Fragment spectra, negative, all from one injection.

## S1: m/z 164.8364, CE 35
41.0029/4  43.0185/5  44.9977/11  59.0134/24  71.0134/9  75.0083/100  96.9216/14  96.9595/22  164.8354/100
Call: Likely inorganic or metal-containing ion. A better scan would help confirm this. RT 1.1 min.

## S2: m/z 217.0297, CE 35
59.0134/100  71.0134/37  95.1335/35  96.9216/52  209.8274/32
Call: Likely inorganic or metal-containing ion. A better scan would help confirm this. RT 1.1 min.

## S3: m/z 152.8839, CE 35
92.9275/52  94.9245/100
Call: Likely inorganic or metal-containing ion. RT 1.1 min.

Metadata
Source: Homo sapiens
MS platform: Thermo Orbitrap Fusion Lumos Tribrid
Sample metadata: material: bone marrow serum; time: day 28 after CAR T infusion; clinical group: leukemia, short-term responder to CD19 CAR T therapy; treatment: CD19 CAR T cell therapy; method: reversed-phase negative; sample source: Bone marrow serum
Dataset: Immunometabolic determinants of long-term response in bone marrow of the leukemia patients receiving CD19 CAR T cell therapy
